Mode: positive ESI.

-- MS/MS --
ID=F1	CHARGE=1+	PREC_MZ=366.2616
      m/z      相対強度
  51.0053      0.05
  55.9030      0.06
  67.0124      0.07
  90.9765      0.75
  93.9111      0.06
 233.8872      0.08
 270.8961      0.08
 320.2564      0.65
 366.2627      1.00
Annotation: Ion formula probably C21H36NO4+. A better scan would help confirm this. It comes off at 5.0 min.

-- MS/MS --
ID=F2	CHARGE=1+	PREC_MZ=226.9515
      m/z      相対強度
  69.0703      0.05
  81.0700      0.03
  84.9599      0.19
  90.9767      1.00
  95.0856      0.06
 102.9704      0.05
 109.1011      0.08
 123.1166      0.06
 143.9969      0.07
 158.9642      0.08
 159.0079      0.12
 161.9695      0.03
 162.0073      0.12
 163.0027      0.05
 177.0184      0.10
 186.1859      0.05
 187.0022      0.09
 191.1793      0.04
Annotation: Reads as salt cluster ion (C3HO4F3Na3+). It comes off at 4.9 min.

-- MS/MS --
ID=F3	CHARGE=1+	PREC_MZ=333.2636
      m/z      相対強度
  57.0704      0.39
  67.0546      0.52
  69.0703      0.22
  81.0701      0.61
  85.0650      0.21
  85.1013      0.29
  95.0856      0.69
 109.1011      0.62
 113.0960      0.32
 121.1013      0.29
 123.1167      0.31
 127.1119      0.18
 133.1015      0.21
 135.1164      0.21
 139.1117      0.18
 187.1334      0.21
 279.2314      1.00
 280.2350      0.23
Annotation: Likely formula C18H36O5 ([M+H]+, ion C18H37O5+). Likely class: Fatty Acyls. It comes off at 4.4 min.
Ranked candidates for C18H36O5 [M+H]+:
  9,11,12-trihydroxyoctadecanoic acid, CCCCCCC(O)C(O)CC(O)CCCCCCCC(=O)O, p=9%
  10,11,12-trihydroxyoctadecanoic acid, CCCCCCC(O)C(O)C(O)CCCCCCCCC(=O)O, p=6%
  9,10,12-trihydroxyoctadecanoic acid, CCCCCCC(O)CC(O)C(O)CCCCCCCC(=O)O, p=5%
  none of these, p=80%
Peaks:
  57.0704 C4H9+
  67.0546 C5H7+
  69.0703 C5H9+
  81.0701 C6H9+
  85.0650 C5H9O+
  85.1013 C6H13+
  95.0856 C7H11+
  109.1011 C8H13+
  113.0960 C7H13O+
  121.1013 C9H13+
  123.1167 C9H15+
  127.1119 C8H15O+
  133.1015 C10H13+
  135.1164 C10H15+
  139.1117 C9H15O+
  187.1334 C10H19O3+
  279.2314 C18H31O2+

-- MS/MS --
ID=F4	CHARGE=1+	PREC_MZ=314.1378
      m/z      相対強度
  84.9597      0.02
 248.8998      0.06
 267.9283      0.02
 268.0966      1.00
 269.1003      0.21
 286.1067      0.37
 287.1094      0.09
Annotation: Likely Coumarin 314, CCOC(=O)c1cc2cc3c4c(c2oc1=O)CCCN4CCC3 (C18H19NO4, [M+H]+). Likely class: Coumarins and derivatives. A better scan would help confirm this. It comes off at 4.6 min.
Ranked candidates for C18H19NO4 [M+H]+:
  Coumarin 314, CCOC(=O)c1cc2cc3c4c(c2oc1=O)CCCN4CCC3, p=83%
  none of these, p=17%
Peaks:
  268.0966 C16H14NO3+
  286.1067 C16H16NO4+

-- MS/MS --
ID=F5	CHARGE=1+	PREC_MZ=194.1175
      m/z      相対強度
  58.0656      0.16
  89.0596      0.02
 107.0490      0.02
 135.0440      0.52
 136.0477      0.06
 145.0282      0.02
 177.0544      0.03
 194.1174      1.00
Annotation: [M]+ of C11H16NO2; best candidate, uncertain: (4-carboxyphenyl)methyl-trimethylazanium, C[N+](C)(C)Cc1ccc(C(=O)O)cc1. It comes off at 4.5 min.
Ranked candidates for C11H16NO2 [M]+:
  (4-carboxyphenyl)methyl-trimethylazanium, C[N+](C)(C)Cc1ccc(C(=O)O)cc1, p=57%
  (3-carboxyphenyl)methyl-trimethylazanium, C[N+](C)(C)Cc1cccc(C(=O)O)c1, p=6%
  none of these, p=37%
Peaks:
  58.0656 C3H8N+
  107.0490 C7H7O+
  135.0440 C8H7O2+
  194.1174 precursor

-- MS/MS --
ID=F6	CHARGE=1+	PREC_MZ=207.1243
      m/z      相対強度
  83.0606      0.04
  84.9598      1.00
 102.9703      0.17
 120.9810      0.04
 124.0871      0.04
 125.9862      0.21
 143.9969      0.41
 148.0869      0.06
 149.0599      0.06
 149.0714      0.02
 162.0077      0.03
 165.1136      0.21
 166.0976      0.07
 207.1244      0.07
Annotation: Ion formula probably C10H15N4O+. Another ion of the same compound would help confirm this. Some main peaks are unassigned, so the spectrum may be mixed. It comes off at 4.8 min.

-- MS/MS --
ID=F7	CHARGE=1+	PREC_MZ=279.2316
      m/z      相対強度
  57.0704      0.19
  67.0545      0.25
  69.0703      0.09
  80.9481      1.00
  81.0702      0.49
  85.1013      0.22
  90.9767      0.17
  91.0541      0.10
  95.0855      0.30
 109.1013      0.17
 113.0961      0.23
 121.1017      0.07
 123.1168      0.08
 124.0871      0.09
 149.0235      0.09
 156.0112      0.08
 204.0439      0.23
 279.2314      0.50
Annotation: Ion formula probably C18H31O2+. It comes off at 4.4 min.
Peaks:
  57.0704 C4H9+
  67.0545 C5H7+
  69.0703 C5H9+
  81.0702 C6H9+
  85.1013 C6H13+
  91.0541 C7H7+
  95.0855 C7H11+
  109.1013 C8H13+
  113.0961 C7H13O+
  121.1017 C9H13+
  123.1168 C9H15+
  279.2314 precursor

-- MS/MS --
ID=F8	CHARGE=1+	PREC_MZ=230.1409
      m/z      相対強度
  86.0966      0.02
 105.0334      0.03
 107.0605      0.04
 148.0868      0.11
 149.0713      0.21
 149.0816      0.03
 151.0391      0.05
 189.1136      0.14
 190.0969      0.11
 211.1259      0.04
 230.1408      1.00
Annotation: Ion formula probably C12H16N5+. It comes off at 5.0 min.

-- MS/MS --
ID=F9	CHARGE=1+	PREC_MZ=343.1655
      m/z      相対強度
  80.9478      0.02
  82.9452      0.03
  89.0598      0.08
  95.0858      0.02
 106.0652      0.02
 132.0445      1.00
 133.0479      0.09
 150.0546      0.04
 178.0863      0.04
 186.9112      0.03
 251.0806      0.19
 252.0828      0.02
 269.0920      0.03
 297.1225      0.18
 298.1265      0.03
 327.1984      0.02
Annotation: [M+H]+ of C19H22N2O4; a weak lead is CCOC(=O)Nc1ccccc1Cc1ccccc1NC(=O)OCC or something close to it. Likely class: Benzene and substituted derivatives. It comes off at 4.7 min.
Ranked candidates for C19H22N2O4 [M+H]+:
  CCOC(=O)Nc1ccccc1Cc1ccccc1NC(=O)OCC, p=32%
  CCOC(=O)Nc1ccc(Cc2ccc(NC(=O)OCC)cc2)cc1, p=26%
  CCOC(=O)Nc1ccc(Cc2ccccc2NC(=O)OCC)cc1, p=6%
  none of these, p=36%
Peaks:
  132.0445 C8H6NO+
  297.1225 C17H17N2O3+

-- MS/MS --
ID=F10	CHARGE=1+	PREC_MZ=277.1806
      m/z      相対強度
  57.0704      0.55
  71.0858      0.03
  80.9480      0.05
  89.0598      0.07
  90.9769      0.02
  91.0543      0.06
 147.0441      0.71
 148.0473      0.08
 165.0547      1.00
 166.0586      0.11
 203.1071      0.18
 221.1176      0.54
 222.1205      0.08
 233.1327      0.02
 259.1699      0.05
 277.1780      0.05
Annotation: Likely 3,5-Di-tert-butyl-4-hydroxycinnamic acid, (E)-, CC(C)(C)c1cc(C=CC(=O)O)cc(C(C)(C)C)c1O (C17H24O3, [M+H]+). Likely class: Cinnamic acids and derivatives. It comes off at 5.0 min.
Ranked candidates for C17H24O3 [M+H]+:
  3,5-Di-tert-butyl-4-hydroxycinnamic acid, (E)-, CC(C)(C)c1cc(C=CC(=O)O)cc(C(C)(C)C)c1O, p=71%
  6,8-ditert-butyl-2-hydroxy-2,3-dihydrochromen-4-one, CC(C)(C)c1cc2c(c(C(C)(C)C)c1)OC(O)CC2=O, p=4%
  none of these, p=25%
Peaks:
  57.0704 C4H9+
  91.0543 C7H7+ benzyl/tropylium
  147.0441 C9H7O2+ coumaroyl acylium
  165.0547 C9H9O3+
  203.1071 C13H15O2+
  221.1176 C13H17O3+
  259.1699 C17H23O2+
  277.1780 precursor

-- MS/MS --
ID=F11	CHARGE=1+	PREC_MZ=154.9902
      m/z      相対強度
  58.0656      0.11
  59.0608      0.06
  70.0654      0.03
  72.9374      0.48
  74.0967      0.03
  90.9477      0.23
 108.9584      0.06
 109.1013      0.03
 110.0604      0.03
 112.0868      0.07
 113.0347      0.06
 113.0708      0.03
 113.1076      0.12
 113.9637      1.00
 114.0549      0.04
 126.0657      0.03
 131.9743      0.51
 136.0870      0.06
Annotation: Reads as inorganic or metal-containing ion. It comes off at 4.8 min.

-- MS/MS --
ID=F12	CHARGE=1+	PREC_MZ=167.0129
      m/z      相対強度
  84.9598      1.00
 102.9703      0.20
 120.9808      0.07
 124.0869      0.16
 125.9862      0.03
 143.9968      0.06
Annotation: Reads as inorganic or metal-containing ion. It comes off at 4.5 min.

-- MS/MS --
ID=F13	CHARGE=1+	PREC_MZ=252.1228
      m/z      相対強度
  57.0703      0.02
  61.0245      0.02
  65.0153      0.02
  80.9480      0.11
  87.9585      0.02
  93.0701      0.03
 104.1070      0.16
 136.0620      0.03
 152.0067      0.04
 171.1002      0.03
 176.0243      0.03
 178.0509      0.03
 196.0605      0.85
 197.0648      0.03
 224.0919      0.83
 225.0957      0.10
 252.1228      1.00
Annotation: Likely CCOC(=O)c1cc(C(=O)OCC)c(C)nc1C (C13H17NO4, [M+H]+). Likely class: Pyridines and derivatives. It comes off at 4.4 min.
Ranked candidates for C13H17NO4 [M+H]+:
  CCOC(=O)c1cc(C(=O)OCC)c(C)nc1C, p=71%
  diethyl 2-ethylpyridine-3,5-dicarboxylate, CCOC(=O)c1cnc(CC)c(C(=O)OCC)c1, p=8%
  none of these, p=21%
Peaks:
  104.1070 C5H14NO+
  178.0509 C9H8NO3+
  196.0605 C9H10NO4+
  224.0919 C11H14NO4+
  252.1228 precursor

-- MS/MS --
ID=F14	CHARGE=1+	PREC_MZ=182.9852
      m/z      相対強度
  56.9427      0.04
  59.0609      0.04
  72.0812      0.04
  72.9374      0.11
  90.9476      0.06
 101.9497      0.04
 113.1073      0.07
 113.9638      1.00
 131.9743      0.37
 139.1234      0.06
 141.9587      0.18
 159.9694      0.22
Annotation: Reads as inorganic or metal-containing ion. It comes off at 4.3 min.

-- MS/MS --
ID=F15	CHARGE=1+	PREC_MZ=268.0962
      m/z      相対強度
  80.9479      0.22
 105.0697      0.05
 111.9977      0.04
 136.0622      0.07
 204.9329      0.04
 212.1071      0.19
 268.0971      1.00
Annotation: Ion formula probably C16H14NO3+. A better scan would help confirm this. It comes off at 4.6 min.

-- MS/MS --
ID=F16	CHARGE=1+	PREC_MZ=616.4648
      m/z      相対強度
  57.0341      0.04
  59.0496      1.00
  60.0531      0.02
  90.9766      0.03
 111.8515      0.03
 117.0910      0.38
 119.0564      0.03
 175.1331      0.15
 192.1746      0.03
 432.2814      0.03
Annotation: Likely PPG (10), CC(O)COC(C)COC(C)COC(C)COC(C)COC(C)COC(C)COC(C)COC(C)COC(C)CO (C30H62O11, [M+NH4]+). Likely class: Organooxygen compounds. It comes off at 4.6 min.
Ranked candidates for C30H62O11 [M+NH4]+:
  PPG (10), CC(O)COC(C)COC(C)COC(C)COC(C)COC(C)COC(C)COC(C)COC(C)COC(C)CO, p=81%
  CC(O)COC(C)COC(C)COC(C)COC(C)COCC(C)OCC(C)OCC(C)OCC(C)OCC(C)O, p=6%
  none of these, p=13%
Peaks:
  59.0496 C3H7O+
  117.0910 C6H13O2+
  175.1331 C9H19O3+

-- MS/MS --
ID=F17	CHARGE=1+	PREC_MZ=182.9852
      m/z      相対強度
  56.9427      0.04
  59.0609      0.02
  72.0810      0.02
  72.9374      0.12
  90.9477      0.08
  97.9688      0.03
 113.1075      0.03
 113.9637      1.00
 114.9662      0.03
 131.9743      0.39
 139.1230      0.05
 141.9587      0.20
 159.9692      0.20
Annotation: Reads as inorganic or metal-containing ion. It comes off at 5.0 min.

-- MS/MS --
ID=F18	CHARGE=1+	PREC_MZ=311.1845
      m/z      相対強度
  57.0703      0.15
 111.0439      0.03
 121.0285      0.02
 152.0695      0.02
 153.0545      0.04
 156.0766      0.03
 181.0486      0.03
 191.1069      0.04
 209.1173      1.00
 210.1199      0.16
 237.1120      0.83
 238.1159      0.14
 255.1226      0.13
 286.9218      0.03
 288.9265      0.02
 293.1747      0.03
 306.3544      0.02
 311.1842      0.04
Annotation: Likely formula C17H26O5 ([M+H]+, ion C17H27O5+). It comes off at 4.5 min.
Peaks:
  57.0703 C4H9+
  191.1069 C12H15O2+
  209.1173 C12H17O3+
  237.1120 C13H17O4+
  255.1226 C13H19O5+
  311.1842 precursor

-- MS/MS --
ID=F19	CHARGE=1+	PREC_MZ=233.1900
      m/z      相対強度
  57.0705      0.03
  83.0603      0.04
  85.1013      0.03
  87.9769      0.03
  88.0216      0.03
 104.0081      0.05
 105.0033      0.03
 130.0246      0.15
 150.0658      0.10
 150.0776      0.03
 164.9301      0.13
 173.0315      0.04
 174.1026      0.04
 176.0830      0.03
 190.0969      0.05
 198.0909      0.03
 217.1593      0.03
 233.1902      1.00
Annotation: Not annotated. It comes off at 5.0 min.

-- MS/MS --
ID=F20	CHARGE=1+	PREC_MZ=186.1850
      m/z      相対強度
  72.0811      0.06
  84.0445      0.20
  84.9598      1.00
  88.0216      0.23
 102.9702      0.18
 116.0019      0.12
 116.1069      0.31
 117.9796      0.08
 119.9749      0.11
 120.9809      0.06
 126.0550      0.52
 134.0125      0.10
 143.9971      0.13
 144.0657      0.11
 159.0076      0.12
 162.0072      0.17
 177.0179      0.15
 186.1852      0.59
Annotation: Likely formula C11H23NO ([M+H]+, ion C11H24NO+). Some main peaks are unassigned, so the spectrum may be mixed. It comes off at 4.8 min.

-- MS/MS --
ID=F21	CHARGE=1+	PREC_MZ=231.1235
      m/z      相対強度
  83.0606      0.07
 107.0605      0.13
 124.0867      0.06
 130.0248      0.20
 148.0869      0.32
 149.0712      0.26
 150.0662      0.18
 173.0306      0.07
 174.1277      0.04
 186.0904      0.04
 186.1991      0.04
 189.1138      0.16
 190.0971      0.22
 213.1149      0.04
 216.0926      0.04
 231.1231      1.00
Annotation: Ion formula C12H15N4O+; adduct and structure open. A better scan would help confirm this. It comes off at 5.0 min.
Peaks:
  83.0606 C4H7N2+
  107.0605 C6H7N2+
  124.0867 C6H10N3+
  148.0869 C8H10N3+
  149.0712 C8H9N2O+
  150.0662 C7H8N3O+
  189.1138 C10H13N4+
  190.0971 C10H12N3O+
  231.1231 precursor

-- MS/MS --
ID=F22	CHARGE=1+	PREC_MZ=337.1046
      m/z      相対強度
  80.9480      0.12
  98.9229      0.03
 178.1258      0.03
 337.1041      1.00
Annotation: Ion formula probably C18H18NaO5+. A better scan would help confirm this. It comes off at 5.0 min.

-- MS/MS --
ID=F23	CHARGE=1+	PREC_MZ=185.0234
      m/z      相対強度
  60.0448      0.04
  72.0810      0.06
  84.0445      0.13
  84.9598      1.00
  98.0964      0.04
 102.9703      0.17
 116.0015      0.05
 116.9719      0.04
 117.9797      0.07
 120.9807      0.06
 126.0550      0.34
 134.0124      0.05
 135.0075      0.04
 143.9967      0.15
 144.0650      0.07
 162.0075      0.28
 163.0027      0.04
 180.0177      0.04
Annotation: Reads as calcium adduct ion (CaC5H9N2O3+). It comes off at 4.4 min.

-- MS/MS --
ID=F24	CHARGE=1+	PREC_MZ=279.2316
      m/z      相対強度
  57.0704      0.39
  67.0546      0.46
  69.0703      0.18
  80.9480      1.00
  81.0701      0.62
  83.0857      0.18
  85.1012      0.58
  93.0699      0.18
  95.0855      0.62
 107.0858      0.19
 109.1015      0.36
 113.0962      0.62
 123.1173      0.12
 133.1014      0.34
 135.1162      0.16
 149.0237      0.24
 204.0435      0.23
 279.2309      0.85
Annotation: Ion formula probably C18H31O2+. Possibly formed in the source. It comes off at 5.0 min.
Peaks:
  57.0704 C4H9+
  67.0546 C5H7+
  69.0703 C5H9+
  81.0701 C6H9+
  83.0857 C6H11+
  85.1012 C6H13+
  93.0699 C7H9+
  95.0855 C7H11+
  107.0858 C8H11+
  109.1015 C8H13+
  113.0962 C7H13O+
  123.1173 C9H15+
  133.1014 C10H13+
  135.1162 C10H15+
  279.2309 precursor

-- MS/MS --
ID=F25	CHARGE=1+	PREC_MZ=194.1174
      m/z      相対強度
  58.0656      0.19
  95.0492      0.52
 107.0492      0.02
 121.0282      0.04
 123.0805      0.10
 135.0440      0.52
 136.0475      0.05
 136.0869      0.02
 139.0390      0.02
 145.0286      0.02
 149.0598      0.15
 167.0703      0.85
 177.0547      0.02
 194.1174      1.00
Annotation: Likely formula C11H15NO2 ([M+H]+, ion C11H16NO2+). It comes off at 4.9 min.
Peaks:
  58.0656 C3H8N+
  95.0492 C6H7O+
  121.0282 C7H5O2+
  123.0805 C8H11O+
  135.0440 C8H7O2+
  149.0598 C9H9O2+
  194.1174 precursor

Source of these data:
Acquired on: Q Exactive
Study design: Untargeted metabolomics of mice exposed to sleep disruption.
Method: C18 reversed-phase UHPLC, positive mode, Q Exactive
Run type: blank
Title: ONR MouseStudy
